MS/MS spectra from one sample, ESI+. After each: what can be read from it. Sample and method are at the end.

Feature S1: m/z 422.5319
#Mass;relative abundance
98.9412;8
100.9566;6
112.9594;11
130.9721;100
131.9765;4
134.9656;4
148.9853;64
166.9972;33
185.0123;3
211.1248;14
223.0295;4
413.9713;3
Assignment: Likely inorganic or metal-containing ion. (p = 0.80). It comes off at 0.0 min.

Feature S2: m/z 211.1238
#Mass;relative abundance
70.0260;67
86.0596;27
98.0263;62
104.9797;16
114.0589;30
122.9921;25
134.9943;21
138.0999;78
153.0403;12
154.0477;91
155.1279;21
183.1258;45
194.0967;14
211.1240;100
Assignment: Neutral losses: NH3 to 194.0967. No formula scored well. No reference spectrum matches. It comes off at 0.1 min.

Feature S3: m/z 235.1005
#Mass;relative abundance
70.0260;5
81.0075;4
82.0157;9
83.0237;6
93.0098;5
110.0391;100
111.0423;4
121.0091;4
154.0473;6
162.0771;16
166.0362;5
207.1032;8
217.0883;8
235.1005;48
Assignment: No formula scored well. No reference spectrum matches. It comes off at 0.3 min.

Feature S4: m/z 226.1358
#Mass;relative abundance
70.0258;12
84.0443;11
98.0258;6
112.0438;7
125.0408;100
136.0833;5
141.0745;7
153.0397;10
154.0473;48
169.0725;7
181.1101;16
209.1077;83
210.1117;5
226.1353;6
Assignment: Ion C14H16N3+, likely [M+H]+ of C14H15N3; structure open. Much of the strong signal is not assigned to this ion. It comes off at 0.3 min.

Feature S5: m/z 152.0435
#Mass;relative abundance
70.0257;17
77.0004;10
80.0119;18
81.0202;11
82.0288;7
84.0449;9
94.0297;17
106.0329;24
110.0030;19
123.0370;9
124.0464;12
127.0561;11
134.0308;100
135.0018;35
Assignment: Small ions: 84.0449 C4H6NO+, 82.0288 C4H4NO+. No formula scored well. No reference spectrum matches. It comes off at 0.3 min.

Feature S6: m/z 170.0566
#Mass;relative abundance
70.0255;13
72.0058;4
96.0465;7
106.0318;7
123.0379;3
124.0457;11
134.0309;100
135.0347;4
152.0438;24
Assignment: Ion formula probably C6H8N3O3+. Another ion of the same compound would help confirm this. Much of the strong signal is not assigned to this ion. It comes off at 0.4 min.

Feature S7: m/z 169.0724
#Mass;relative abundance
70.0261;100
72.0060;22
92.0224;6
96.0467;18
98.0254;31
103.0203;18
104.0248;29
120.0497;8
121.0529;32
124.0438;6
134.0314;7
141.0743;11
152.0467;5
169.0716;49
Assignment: Ion formula probably C6H9N4O2+. Another ion of the same compound would help confirm this. It comes off at 0.5 min.

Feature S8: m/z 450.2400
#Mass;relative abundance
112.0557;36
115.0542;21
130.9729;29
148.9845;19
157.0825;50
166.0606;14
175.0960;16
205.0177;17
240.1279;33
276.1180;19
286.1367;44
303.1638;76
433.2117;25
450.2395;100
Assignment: Neutral losses: NH3 to 433.2117. Small ions: 166.0606 C7H8N3O2+, 115.0542 C9H7+. No formula scored well. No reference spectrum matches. It comes off at 0.6 min.

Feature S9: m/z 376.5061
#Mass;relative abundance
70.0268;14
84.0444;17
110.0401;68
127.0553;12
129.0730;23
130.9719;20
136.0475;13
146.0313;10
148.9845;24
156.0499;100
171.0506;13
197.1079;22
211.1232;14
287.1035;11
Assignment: Likely inorganic or metal-containing ion. A better scan would help confirm this. (p = 0.65). It comes off at 0.6 min.

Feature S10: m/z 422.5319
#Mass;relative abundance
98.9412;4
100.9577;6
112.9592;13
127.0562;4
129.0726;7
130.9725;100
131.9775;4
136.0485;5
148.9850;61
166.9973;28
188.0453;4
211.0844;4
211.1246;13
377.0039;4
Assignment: Likely inorganic or metal-containing ion. (p = 0.80). It comes off at 0.7 min.

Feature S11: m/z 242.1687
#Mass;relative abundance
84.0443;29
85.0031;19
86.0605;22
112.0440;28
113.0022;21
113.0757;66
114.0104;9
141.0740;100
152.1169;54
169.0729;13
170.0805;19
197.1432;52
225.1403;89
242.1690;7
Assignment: No formula scored well. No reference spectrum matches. It comes off at 0.7 min.

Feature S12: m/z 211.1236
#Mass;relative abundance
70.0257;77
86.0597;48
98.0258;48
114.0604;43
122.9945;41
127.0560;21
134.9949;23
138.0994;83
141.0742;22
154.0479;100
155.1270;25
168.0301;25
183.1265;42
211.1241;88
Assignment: No formula scored well. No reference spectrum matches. It comes off at 0.8 min.

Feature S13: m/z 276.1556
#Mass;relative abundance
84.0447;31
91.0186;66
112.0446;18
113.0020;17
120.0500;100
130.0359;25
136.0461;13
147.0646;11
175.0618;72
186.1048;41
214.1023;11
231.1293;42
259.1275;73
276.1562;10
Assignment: Neutral losses: NH3 to 259.1275. Small ions: 84.0447 C4H6NO+. No formula scored well. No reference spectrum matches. It comes off at 0.8 min.

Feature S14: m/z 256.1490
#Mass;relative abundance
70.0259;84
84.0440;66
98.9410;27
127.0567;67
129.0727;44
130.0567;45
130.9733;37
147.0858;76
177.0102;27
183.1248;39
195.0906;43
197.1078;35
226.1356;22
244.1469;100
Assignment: Small ions: 84.0440 C4H6NO+. No formula scored well. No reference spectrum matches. It comes off at 1.0 min.

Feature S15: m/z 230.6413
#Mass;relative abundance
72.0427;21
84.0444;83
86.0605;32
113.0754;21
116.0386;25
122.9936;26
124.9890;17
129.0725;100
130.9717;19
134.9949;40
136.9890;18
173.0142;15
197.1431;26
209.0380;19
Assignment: No formula scored well. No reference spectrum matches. It comes off at 1.0 min.

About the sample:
Organism listed for the study: Skin microbe isolates
MS platform: impact HD
Sample: material: culture extract of skin isolate; setting: human skin isolate; extract: SPE HLB, 100% MeOH elution; medium: TSB
Study: Human Skin Microbiome Isolates
Repository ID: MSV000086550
